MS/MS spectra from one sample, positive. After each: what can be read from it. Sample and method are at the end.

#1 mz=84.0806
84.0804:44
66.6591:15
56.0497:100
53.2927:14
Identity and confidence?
C5H10N+; most likely C5H9N as [M+H]+. No structure assigned. This scan alone may not settle the call. Confidence 0.82. Elutes at 12.1 min.
Peak formulas, by exact mass: 84.0804: C5H10N+ (precursor); 56.0497: C3H6N+

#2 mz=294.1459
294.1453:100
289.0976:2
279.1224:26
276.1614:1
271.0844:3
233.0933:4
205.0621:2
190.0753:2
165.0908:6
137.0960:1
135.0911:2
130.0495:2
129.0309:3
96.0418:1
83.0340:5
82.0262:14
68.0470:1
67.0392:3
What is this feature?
Tentative composition C17H21NNaO2+. Confidence 0.51. Elutes at 12.2 min.
Peak formulas, by exact mass: 294.1453: C17H21NNaO2+ (precursor); 279.1224: C16H18NNaO2+•; 233.0933: C15H14NaO+; 205.0621: C13H10NaO+; 165.0908: C10H13O2+; 137.0960: C9H13O+; 129.0309: C7H6NaO+; 96.0418: C3H7NNaO+; 82.0262: C2H5NNaO+; 68.0470: C2H7NNa+

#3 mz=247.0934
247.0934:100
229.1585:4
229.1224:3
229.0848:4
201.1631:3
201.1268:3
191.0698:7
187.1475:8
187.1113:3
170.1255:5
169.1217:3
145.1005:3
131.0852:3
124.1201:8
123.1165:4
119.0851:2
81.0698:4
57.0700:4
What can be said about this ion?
Tentative composition C12H16NaO4+. Elutes at 12.2 min.

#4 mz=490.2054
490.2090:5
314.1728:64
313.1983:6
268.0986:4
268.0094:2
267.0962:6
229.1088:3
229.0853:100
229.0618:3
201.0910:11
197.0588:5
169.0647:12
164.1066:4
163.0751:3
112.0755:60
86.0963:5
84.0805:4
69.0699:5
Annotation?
C25H32NO9+; most likely C25H31NO9 as [M+H]+. No structure assigned. Likely class: Organooxygen compounds. Confidence 0.87. Elutes at 12.2 min.
Chance of each structure for C25H31NO9 [M+H]+: COc1cc(C=CC=CC=CC(=O)N2CCCCC2)ccc1OC1OC(C(=O)O)C(O)C(O)C1O (in silico) (15%); something else (85%)
Peak formulas, by exact mass: 490.2090: C25H32NO9+ (precursor); 314.1728: C16H26O6+•; 229.0853: C14H13O3+; 201.0910: C13H13O2+; 197.0588: C13H9O2+; 169.0647: C12H9O+; 164.1066: C10H14NO+; 112.0755: C6H10NO+; 86.0963: C5H12N+; 84.0805: C5H10N+; 69.0699: C5H9+

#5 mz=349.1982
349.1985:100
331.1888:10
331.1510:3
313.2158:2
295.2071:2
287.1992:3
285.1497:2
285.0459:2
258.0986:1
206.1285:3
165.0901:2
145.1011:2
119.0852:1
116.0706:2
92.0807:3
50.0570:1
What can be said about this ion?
Neutral losses: H2O to 331.1888. Small ions: 145.1011 C11H13+, 119.0852 C9H11+, 116.0706 C5H10NO2+. Elutes at 12.2 min.

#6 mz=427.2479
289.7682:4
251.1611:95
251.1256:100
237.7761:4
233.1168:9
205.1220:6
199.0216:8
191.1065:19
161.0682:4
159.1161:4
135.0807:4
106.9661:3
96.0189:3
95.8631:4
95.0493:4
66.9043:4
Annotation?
Not annotated. Elutes at 12.2 min.

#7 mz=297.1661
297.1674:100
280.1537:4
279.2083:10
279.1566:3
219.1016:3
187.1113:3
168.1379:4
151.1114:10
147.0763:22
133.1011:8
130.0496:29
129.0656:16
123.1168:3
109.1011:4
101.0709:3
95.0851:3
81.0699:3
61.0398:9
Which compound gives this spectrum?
Tentative composition C14H26NaO5+. This scan alone may not settle the call. Elutes at 12.2 min.

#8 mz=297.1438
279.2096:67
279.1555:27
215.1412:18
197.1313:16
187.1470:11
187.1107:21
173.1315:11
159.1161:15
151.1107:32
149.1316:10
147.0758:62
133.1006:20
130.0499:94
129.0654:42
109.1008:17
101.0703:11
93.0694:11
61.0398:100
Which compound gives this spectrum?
Tentative composition C14H21N2O5+. This spectrum alone may not be enough to confirm it. Confidence 0.67. Elutes at 12.3 min.
Peak formulas, by exact mass: 187.1107: C13H15O+; 173.1315: C13H17+; 159.1161: C12H15+; 151.1107: C10H15O+; 149.1316: C11H17+; 147.0758: C5H11N2O3+; 133.1006: C10H13+; 130.0499: C5H8NO3+; 129.0654: C5H9N2O2+; 109.1008: C8H13+; 101.0703: C4H9N2O+; 93.0694: C7H9+

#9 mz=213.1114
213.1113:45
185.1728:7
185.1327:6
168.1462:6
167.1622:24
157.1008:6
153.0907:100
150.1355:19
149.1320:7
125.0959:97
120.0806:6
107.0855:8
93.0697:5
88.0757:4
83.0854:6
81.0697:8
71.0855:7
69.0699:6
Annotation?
Tentative composition C11H17O4+. This spectrum alone may not be enough to confirm it. Confidence 0.79. Elutes at 12.3 min.
Peak formulas, by exact mass: 213.1113: C11H17O4+ (precursor); 153.0907: C9H13O2+; 125.0959: C8H13O+; 107.0855: C8H11+; 93.0697: C7H9+; 83.0854: C6H11+; 81.0697: C6H9+; 71.0855: C5H11+; 69.0699: C5H9+

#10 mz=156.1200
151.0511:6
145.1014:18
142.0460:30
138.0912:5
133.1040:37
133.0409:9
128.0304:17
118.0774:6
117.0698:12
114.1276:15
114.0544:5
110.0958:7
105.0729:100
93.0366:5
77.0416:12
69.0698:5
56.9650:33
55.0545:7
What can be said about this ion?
No confident match or formula. Elutes at 12.3 min.

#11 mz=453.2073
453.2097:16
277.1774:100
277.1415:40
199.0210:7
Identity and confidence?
C21H34NaO9+; most likely C21H34O9 as [M+Na]+. No structure assigned. Confidence 0.86. Elutes at 12.3 min.
Peak formulas, by exact mass: 453.2097: C21H34NaO9+ (precursor); 277.1774: C15H26NaO3+; 277.1415: C14H22NaO4+; 199.0210: C6H8NaO6+

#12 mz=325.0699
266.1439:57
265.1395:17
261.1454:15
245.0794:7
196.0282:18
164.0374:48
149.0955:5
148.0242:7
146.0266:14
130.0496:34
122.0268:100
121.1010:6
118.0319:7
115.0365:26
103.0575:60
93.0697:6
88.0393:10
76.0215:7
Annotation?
[M+H]+ of C11H20N2O3S3; best candidate, uncertain: CSCCCCNC(=S)SCC(NC(C)=O)C(=O)O. Likely class: Carboxylic acids and derivatives. Confidence 0.59. Elutes at 12.3 min.
Chance of each structure for C11H20N2O3S3 [M+H]+: CSCCCCNC(=S)SCC(NC(C)=O)C(=O)O (59%); something else (41%)
Peak formulas, by exact mass: 196.0282: C6H14NS3+; 164.0374: C5H10NO3S+; 149.0955: C10H13O+; 148.0242: C5H10NS2+; 146.0266: C5H8NO2S+; 130.0496: C5H8NO3+; 122.0268: C3H8NO2S+; 121.1010: C9H13+; 118.0319: C4H8NOS+; 103.0575: C5H11S+; 93.0697: C7H9+; 88.0393: C3H6NO2+; 76.0215: C2H6NS+

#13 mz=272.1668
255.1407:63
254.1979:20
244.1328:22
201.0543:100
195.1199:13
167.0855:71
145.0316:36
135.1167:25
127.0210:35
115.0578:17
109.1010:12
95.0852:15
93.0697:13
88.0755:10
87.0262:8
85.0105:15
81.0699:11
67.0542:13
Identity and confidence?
Neutral losses: NH3 to 255.1407. Small ions: 135.1167 C10H15+, 109.1010 C8H13+, 95.0852 C7H11+, 93.0697 C7H9+, 88.0755 C4H10NO+, 81.0699 C6H9+, 67.0542 C5H7+. Elutes at 12.4 min.

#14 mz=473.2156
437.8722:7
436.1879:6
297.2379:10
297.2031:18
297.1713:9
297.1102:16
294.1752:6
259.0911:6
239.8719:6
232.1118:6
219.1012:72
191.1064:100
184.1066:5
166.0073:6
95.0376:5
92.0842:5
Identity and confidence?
Tentative composition C26H33O8+. This scan alone may not settle the call. Confidence 0.89. Elutes at 12.4 min.
Peak formulas, by exact mass: 219.1012: C13H15O3+; 191.1064: C12H15O2+

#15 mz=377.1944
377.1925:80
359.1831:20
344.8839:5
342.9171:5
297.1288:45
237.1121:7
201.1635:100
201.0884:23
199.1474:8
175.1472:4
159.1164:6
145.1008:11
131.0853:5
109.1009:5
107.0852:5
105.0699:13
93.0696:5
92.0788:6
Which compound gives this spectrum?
Neutral losses: H2O to 359.1831, C6H8O6 to 201.1635. Small ions: 159.1164 C12H15+, 145.1008 C11H13+, 109.1009 C8H13+, 107.0852 C8H11+, 105.0699 C8H9+, 93.0696 C7H9+. Elutes at 12.4 min.

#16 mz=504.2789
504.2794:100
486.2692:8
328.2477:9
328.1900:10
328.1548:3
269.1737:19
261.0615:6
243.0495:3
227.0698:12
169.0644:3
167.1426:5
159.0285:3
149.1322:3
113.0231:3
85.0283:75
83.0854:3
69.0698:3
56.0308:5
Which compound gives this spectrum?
Tentative composition C24H42NO10+. Confidence 0.58. Elutes at 12.4 min.
Peak formulas, by exact mass: 504.2794: C24H42NO10+ (precursor); 486.2692: C24H40NO9+; 328.2477: C18H34NO4+; 269.1737: C15H25O4+; 243.0495: C10H11O7+; 227.0698: C14H11O3+; 169.0644: C12H9O+; 167.1426: C11H19O+; 159.0285: C6H7O5+; 149.1322: C11H17+; 85.0283: C4H5O2+; 83.0854: C6H11+

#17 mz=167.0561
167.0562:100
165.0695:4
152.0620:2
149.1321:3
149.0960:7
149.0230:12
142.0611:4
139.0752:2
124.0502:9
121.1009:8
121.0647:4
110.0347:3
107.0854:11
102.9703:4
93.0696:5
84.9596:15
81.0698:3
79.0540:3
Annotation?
C6H7N4O2+; most likely C6H6N4O2 as [M+H]+. No structure assigned. Elutes at 12.5 min.

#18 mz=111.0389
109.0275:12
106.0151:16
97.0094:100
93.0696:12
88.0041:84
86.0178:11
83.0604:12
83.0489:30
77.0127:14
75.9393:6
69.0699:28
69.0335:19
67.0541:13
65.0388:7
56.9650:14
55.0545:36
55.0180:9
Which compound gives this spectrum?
Unknown. Elutes at 12.5 min.

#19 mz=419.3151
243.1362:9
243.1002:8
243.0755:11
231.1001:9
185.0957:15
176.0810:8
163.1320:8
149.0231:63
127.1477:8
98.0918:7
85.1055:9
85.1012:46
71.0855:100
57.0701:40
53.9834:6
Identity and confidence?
C26H43O4+; most likely C26H42O4 as [M+H]+. No structure assigned. Likely class: Benzene and substituted derivatives. Confidence 0.95. Elutes at 12.5 min.
Chance of each structure for C26H42O4 [M+H]+: Diisononyl phthalate, CC(C)CCCCCCOC(=O)c1ccccc1C(=O)OCCCCCCC(C)C (30%); Bis(3,5,5-trimethylhexyl) phthalate, CC(CCOC(=O)c1ccccc1C(=O)OCCC(C)CC(C)(C)C)CC(C)(C)C (8%); Maxacalcitol, C=C1C(=CC=C2CCCC3(C)C2CCC3C(C)OCCC(C)(C)O)CC(O)CC1O (6%); bis(2,4-dimethylheptyl) benzene-1,2-dicarboxylate, CCCC(C)CC(C)COC(=O)c1ccccc1C(=O)OCC(C)CC(C)CCC (4%); CC(C)CCCCCCCOC(=O)c1ccccc1C(=O)OCCCCCC(C)C (3%); something else (49%)
Peak formulas, by exact mass: 185.0957: C13H13O+; 163.1320: C8H19O3+; 149.0231: C8H5O3+; 127.1477: C9H19+; 85.1012: C6H13+; 71.0855: C5H11+; 57.0701: C4H9+

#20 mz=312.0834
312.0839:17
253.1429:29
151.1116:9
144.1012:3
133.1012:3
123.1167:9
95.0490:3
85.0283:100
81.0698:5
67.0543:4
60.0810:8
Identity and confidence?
Candidate ion formulas, none certain: C10H19NO8P+ 0.76. If right, neutral C10H18NO8P, [M+H]+. Assuming C10H19NO8P+: peaks explained: 151.1116 C10H15O+, 123.1167 C9H15+, 85.0283 C4H5O2+, 81.0698 C6H9+, 60.0810 C3H10N+. Elutes at 12.5 min.

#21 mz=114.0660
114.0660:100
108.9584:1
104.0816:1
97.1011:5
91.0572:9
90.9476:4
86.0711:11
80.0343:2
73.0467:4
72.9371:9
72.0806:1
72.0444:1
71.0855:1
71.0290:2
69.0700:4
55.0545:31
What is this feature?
Tentative composition C4H8N3O+. Elutes at 12.5 min.

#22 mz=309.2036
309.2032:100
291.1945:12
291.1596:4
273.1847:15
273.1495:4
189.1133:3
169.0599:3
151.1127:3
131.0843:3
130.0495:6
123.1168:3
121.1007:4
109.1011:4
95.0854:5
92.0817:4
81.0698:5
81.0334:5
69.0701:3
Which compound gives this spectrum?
Small ions: 123.1168 C9H15+, 109.1011 C8H13+, 95.0854 C7H11+, 81.0698 C6H9+, 81.0334 C5H5O+, 69.0701 C5H9+. Elutes at 12.5 min.

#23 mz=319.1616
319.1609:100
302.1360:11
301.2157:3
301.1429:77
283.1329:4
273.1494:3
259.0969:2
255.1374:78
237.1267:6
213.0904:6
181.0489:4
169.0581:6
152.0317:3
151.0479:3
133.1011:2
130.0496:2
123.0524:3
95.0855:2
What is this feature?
The ion is C15H24N2NaO4+. Another ion of the same compound would help confirm this. Elutes at 12.5 min.

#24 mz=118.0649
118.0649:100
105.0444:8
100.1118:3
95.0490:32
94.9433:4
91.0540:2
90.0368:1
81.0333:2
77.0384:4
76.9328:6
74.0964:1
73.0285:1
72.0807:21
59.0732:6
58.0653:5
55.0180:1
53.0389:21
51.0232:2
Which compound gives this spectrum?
The ion is C8H8N+. Elutes at 12.5 min.

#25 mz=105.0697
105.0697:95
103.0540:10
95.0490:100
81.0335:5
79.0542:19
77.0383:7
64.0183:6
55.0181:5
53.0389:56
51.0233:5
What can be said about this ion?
The ion is C8H9+. Elutes at 12.5 min.

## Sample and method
Source: Homo sapiens
Material: urine
Treatment: smokers
Method: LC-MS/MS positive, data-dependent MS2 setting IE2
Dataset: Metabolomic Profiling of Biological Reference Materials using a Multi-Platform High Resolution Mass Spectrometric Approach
Tags: Metabolomics, Biofluid
